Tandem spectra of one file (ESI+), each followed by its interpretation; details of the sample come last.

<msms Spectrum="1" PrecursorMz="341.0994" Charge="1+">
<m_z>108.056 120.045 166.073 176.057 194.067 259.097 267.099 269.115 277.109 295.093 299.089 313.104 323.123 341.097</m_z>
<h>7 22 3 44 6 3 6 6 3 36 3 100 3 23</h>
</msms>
[M+H]+ of C15H12N6O4; best candidate, uncertain: Nc1nc2ncc(CN(C=O)c3ccc(C(=O)O)cc3)nc2c(=O)[nH]1. Confidence 0.55. Eluted at 3.1 min.
Candidates for C15H12N6O4 [M+H]+, with the chance of each: Nc1nc2ncc(CN(C=O)c3ccc(C(=O)O)cc3)nc2c(=O)[nH]1 0.55 | Nc1nc2ncc(CNc3ccc(C(=O)C(=O)O)cc3)nc2c(=O)[nH]1 0.05 | something else 0.40
Annotated peaks: 108.056 C5H6N3+ | 120.045 C7H6NO+ | 176.057 C7H6N5O+ | 194.067 C7H8N5O2+ | 267.099 C13H11N6O+ (loss of C2H2O3) | 269.115 C13H13N6O+ (loss of C2O3) | 295.093 C14H11N6O2+ (loss of CH2O2) | 313.104 C14H13N6O3+ (loss of CO) | 341.097 C15H13N6O4+ precursor

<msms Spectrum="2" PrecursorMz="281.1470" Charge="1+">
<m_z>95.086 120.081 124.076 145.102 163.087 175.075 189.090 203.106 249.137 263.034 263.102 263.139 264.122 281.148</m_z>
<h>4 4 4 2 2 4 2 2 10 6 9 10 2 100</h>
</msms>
The ion is C12H22N2NaO4+. Another ion of the same compound would help confirm this. Confidence 0.93. Eluted at 3.0 min.
Annotated peaks: 95.086 C7H11+ | 120.081 C8H10N+ | 124.076 C7H10NO+ | 145.102 C11H13+ | 163.087 C9H11N2O+ | 175.075 C11H11O2+ | 189.090 C12H13O2+ (loss of H9N2NaO2) | 281.148 C12H22N2NaO4+ precursor

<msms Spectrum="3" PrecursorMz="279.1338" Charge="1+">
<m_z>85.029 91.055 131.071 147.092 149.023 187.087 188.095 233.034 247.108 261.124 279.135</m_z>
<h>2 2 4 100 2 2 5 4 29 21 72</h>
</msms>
Likely alpha-ribazole, Cc1cc2ncn(C3OC(CO)C(O)C3O)c2cc1C (C14H18N2O4, [M+H]+). Confidence 0.78. Eluted at 2.7 min.
Candidates for C14H18N2O4 [M+H]+, with the chance of each: alpha-ribazole, Cc1cc2ncn(C3OC(CO)C(O)C3O)c2cc1C 0.78 | something else 0.22
Annotated peaks: 131.071 C6H11O3+ | 147.092 C9H11N2+ | 247.108 C13H15N2O3+ (loss of CH4O) | 261.124 C14H17N2O3+ (loss of H2O) | 279.135 C14H19N2O4+ precursor

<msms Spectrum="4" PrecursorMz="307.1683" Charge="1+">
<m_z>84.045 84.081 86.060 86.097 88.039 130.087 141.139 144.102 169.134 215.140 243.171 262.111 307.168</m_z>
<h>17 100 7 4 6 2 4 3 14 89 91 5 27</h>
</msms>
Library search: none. Candidate ion formulas, none certain: C13H27N2O4S+ 0.78. Top candidate: [M+H]+ of C13H26N2O4S. If C13H27N2O4S+: main product ions: 262.111 C11H20NO4S+, 243.171 C12H23N2O3+, 215.140 C10H19N2O3+, 169.134 C9H17N2O+, 141.139 C8H17N2+, 88.039 C3H6NO2+, 86.060 C4H8NO+, 84.081 C5H10N+, 84.045 C4H6NO+. Eluted at 2.6 min.

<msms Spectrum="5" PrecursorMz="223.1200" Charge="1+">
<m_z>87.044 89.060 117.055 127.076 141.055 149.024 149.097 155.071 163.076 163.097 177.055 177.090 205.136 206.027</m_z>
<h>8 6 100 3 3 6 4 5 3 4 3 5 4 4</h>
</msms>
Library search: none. No confident formula. By mass alone: 155.071 C8H11O3+, 89.060 C4H9O2+, 87.044 C4H7O2+. Eluted at 2.8 min.

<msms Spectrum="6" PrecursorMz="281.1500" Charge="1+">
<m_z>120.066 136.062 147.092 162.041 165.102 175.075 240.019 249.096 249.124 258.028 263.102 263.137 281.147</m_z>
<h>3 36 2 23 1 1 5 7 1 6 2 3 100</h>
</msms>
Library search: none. No confident formula. By mass alone: 147.092 C9H11N2+, 136.062 C5H6N5+, 120.066 C4H10NO3+. Eluted at 2.9 min.

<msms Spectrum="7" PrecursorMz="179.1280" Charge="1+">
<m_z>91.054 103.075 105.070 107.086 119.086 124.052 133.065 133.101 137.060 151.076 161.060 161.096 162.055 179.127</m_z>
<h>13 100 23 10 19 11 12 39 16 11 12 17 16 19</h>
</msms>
C8H19O4+; most likely C8H18O4 as [M+H]+. No structure assigned. Eluted at 2.5 min.

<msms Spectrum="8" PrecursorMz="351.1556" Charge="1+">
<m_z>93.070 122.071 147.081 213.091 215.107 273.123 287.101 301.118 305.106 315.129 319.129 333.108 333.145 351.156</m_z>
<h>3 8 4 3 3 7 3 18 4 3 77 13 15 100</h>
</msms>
C17H23N2O6+; most likely C17H22N2O6 as [M+H]+. No structure assigned. Confidence 0.82. Eluted at 2.9 min.
Annotated peaks: 147.081 C10H11O+ | 273.123 C15H17N2O3+ (loss of C2H6O3) | 301.118 C16H17N2O4+ (loss of CH6O2) | 319.129 C16H19N2O5+ (loss of CH4O) | 333.145 C17H21N2O5+ (loss of H2O) | 351.156 C17H23N2O6+ precursor

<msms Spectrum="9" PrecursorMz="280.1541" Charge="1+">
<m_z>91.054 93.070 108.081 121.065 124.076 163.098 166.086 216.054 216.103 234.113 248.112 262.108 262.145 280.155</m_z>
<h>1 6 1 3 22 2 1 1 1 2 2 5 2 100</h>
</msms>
Best ion formula, uncertain: C15H22NO4+. Confidence 0.87. Eluted at 2.6 min.
Annotated peaks: 93.070 C7H9+ | 108.081 C7H10N+ | 121.065 C8H9O+ | 124.076 C7H10NO+ | 216.103 C13H14NO2+ (loss of C2H8O2) | 234.113 C13H16NO3+ (loss of C2H6O) | 262.145 C15H20NO3+ (loss of H2O) | 280.155 C15H22NO4+ precursor

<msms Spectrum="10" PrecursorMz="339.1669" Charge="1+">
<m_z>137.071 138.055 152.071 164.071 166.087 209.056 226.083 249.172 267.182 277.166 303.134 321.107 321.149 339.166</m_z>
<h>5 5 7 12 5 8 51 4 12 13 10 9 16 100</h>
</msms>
Best ion formula, uncertain: C15H23N4O5+. A better scan would help confirm this. Confidence 0.79. Eluted at 2.5 min.
Annotated peaks: 137.071 C7H9N2O+ | 138.055 C7H8NO2+ | 152.071 C8H10NO2+ | 164.071 C9H10NO2+ | 166.087 C9H12NO2+ | 209.056 C9H9N2O4+ | 226.083 C9H12N3O4+ | 249.172 C13H21N4O+ (loss of C2H2O4) | 267.182 C13H23N4O2+ (loss of C2O3) | 277.166 C14H21N4O2+ (loss of CH2O3) | 339.166 C15H23N4O5+ precursor

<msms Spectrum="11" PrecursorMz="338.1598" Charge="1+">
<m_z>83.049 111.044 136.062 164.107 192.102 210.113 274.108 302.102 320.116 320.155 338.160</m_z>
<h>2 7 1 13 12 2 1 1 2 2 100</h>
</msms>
Best ion formula, uncertain: C17H24NO6+. Confidence 0.68. Eluted at 2.8 min.
Annotated peaks: 83.049 C5H7O+ | 111.044 C6H7O2+ | 164.107 C10H14NO+ | 192.102 C11H14NO2+ | 210.113 C11H16NO3+ | 274.108 C15H16NO4+ (loss of C2H8O2) | 338.160 C17H24NO6+ precursor

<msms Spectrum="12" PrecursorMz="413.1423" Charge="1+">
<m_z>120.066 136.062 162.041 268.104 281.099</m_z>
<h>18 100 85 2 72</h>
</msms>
Likely N6-Threonylcarbamoyladenosine, CC(O)C(NC(=O)Nc1ncnc2c1ncn2C1OC(CO)C(O)C1O)C(=O)O (C15H20N6O8, [M+H]+). Confidence 0.76. Eluted at 2.8 min.
Candidates for C15H20N6O8 [M+H]+, with the chance of each: N6-Threonylcarbamoyladenosine, CC(O)C(NC(=O)Nc1ncnc2c1ncn2C1OC(CO)C(O)C1O)C(=O)O 0.76 | something else 0.24
Annotated peaks: 120.066 C4H10NO3+ | 136.062 C5H6N5+ protonated adenine | 162.041 C6H4N5O+ | 281.099 C10H13N6O4+

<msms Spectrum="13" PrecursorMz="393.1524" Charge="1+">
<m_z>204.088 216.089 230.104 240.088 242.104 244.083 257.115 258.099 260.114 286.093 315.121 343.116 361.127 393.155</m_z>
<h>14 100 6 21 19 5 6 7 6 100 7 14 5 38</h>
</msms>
Best ion formula, uncertain: C16H21N6O6+. Confidence 0.61. Eluted at 2.9 min.
Candidates for C16H20N6O6 [M+H]+, with the chance of each: COC(=O)NC(C(=O)OC)C(O)Cc1c(C)nc2n(C)c3nc[nH]c3c(=O)n12 0.25 | COC(Cc1c(C)nc2n(C)c3nc[nH]c3c(=O)n12)C(NC(=O)CO)C(=O)O (in silico) 0.03 | something else 0.72
Annotated peaks: 204.088 C9H10N5O+ | 216.089 C10H10N5O+ | 230.104 C11H12N5O+ | 240.088 C12H10N5O+ | 242.104 C12H12N5O+ | 257.115 C12H13N6O+ | 258.099 C12H12N5O2+ | 286.093 C13H12N5O3+ | 315.121 C14H15N6O3+ (loss of C2H6O3) | 343.116 C15H15N6O4+ (loss of CH6O2) | 361.127 C15H17N6O5+ (loss of CH4O) | 393.155 C16H21N6O6+ precursor

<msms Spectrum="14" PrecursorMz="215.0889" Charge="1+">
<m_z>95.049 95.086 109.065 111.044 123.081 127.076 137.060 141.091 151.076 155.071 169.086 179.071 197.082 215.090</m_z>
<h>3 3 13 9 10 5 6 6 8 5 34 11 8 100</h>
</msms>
Best ion formula, uncertain: C8H16NaO5+. A better scan would help confirm this. Eluted at 2.6 min.

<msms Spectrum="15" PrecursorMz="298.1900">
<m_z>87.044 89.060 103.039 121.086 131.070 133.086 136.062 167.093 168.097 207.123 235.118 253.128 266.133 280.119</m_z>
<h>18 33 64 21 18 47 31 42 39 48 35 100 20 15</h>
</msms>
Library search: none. No confident formula. By mass alone: 133.086 C6H13O3+, 121.086 C5H13O3+, 89.060 C4H9O2+, 87.044 C4H7O2+. Eluted at 2.5 min.

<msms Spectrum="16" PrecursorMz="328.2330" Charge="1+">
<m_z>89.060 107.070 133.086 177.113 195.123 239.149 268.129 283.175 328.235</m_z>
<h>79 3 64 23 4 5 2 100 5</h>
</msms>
[M+NH4]+ of C14H30O7; best candidate, uncertain: CCOCCOCCOCCOCCOCCOCCO. Confidence 0.63. Eluted at 2.8 min.
Candidates for C14H30O7 [M+NH4]+, with the chance of each: CCOCCOCCOCCOCCOCCOCCO 0.63 | something else 0.37
Annotated peaks: 89.060 C4H9O2+ | 133.086 C6H13O3+ | 177.113 C8H17O4+ | 195.123 C8H19O5+ | 239.149 C10H23O6+ (loss of C4H11NO) | 283.175 C12H27O7+ (loss of C2H7N) | 328.235 C14H34NO7+ precursor

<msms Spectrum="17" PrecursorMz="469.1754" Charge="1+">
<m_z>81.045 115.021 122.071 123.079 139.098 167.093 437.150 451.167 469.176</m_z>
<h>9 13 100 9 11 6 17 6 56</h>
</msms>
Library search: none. Candidate ion formulas, none certain: C20H29N4O7S+ 0.27. Mass differences fit CH4O to 437.150. By mass alone: 167.093 C7H11N4O+, 139.098 C6H11N4+, 122.071 C6H8N3+, 81.045 C4H5N2+. Eluted at 2.8 min.

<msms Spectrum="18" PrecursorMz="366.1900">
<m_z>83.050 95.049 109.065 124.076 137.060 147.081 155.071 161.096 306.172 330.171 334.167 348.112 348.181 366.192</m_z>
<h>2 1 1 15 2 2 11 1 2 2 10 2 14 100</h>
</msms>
Best ion formula, uncertain: C19H28NO6+. Confidence 0.65. Eluted at 3.0 min.
Annotated peaks: 83.050 C5H7O+ | 95.049 C6H7O+ | 109.065 C7H9O+ | 124.076 C7H10NO+ | 137.060 C8H9O2+ | 147.081 C10H11O+ | 155.071 C8H11O3+ | 161.096 C11H13O+ | 330.171 C19H24NO4+ (loss of 2 H2O) | 334.167 C18H24NO5+ (loss of CH4O) | 348.181 C19H26NO5+ (loss of H2O) | 366.192 C19H28NO6+ precursor

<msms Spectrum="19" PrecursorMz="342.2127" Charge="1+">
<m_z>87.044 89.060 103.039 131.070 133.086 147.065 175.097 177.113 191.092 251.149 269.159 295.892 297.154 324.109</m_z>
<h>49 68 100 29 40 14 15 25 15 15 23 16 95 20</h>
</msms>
[M+NH4]+ of C14H28O8; a weak lead is CCOC(=O)COCCOCCOCCOCCOCCO or something close to it. Confidence 0.51. Eluted at 2.9 min.
Candidates for C14H28O8 [M+NH4]+, with the chance of each: CCOC(=O)COCCOCCOCCOCCOCCO 0.42 | something else 0.58
Annotated peaks: 87.044 C4H7O2+ | 89.060 C4H9O2+ | 103.039 C4H7O3+ | 131.070 C6H11O3+ | 133.086 C6H13O3+ | 147.065 C6H11O4+ | 175.097 C8H15O4+ | 177.113 C8H17O4+ | 251.149 C11H23O6+ (loss of C3H9NO2) | 269.159 C11H25O7+ (loss of C3H7NO) | 297.154 C12H25O8+ (loss of C2H7N)

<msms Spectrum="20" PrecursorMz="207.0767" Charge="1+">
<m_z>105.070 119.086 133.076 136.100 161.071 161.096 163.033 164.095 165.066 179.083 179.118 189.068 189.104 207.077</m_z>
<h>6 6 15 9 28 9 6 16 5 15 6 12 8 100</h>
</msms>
Best ion formula, uncertain: C10H11N2O3+. Another ion of the same compound would help confirm this. Eluted at 3.0 min.

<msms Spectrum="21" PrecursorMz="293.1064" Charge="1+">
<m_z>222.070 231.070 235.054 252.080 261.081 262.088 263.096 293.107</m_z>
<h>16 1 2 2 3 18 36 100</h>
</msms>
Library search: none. Candidate ion formulas, none certain: C13H17N4O2S+ 0.78. Top candidate: [M+H]+ of C13H16N4O2S. If C13H17N4O2S+: peaks explained: 263.096 C12H15N4OS+, 261.081 C12H13N4OS+, 252.080 C11H14N3O2S+, 235.054 C11H11N2O2S+, 222.070 C10H12N3OS+. Mass differences fit CH2O to 263.096. Eluted at 2.5 min.

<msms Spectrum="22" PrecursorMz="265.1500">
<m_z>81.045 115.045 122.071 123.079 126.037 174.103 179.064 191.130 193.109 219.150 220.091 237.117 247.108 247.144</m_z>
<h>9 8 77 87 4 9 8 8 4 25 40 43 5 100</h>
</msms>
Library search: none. No confident formula. By mass alone: 122.071 C6H8N3+, 81.045 C4H5N2+. Eluted at 3.1 min.

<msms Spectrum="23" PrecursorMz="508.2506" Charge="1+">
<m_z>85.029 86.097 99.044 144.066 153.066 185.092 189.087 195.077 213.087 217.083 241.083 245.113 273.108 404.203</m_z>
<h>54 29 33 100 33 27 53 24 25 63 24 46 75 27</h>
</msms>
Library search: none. No confident formula. By mass alone: 153.066 C7H9N2O2+, 144.066 C6H10NO3+, 99.044 C5H7O2+, 86.097 C5H12N+, 85.029 C4H5O2+. Eluted at 2.6 min.

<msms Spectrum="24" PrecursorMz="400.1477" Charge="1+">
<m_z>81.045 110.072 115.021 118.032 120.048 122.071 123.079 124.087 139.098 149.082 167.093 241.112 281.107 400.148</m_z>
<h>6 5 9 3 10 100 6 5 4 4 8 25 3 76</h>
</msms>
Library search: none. No confident formula. By mass alone: 167.093 C7H11N4O+, 122.071 C6H8N3+, 81.045 C4H5N2+. Eluted at 2.6 min.

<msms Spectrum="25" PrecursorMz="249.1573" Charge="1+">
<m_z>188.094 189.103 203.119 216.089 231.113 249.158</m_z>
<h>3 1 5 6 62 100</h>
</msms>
The ion is C12H22N2NaO2+. Another ion of the same compound would help confirm this. Eluted at 2.8 min.

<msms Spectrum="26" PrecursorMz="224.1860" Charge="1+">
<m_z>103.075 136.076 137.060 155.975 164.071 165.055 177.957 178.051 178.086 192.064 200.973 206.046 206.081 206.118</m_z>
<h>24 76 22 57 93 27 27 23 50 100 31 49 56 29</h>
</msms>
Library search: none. No confident formula. Eluted at 2.7 min.

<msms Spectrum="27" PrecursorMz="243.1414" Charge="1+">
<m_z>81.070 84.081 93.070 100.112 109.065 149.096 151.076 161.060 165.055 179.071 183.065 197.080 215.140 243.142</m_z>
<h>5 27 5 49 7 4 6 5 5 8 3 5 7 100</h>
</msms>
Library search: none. No confident formula. By mass alone: 109.065 C7H9O+, 93.070 C7H9+, 84.081 C5H10N+, 81.070 C6H9+. Eluted at 2.5 min.

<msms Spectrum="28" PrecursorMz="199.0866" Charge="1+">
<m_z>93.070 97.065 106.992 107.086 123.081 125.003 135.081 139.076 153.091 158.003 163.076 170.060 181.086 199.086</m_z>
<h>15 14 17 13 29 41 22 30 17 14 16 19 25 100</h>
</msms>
Best ion formula, uncertain: C12H11N2O+. Eluted at 3.1 min.

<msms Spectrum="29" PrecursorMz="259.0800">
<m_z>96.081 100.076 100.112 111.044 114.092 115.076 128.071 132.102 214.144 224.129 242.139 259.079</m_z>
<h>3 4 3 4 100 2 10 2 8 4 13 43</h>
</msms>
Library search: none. No confident formula. By mass alone: 128.071 C6H10NO2+. Eluted at 2.9 min.

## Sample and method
Organism: Pseudo-nitzschia galaxiae
Acquired on: Q-Exactive
Material: culture dissolved organic matter
Extract: filtered (DOM)
Data set: Pseudonitzschia Metabolomes
MassIVE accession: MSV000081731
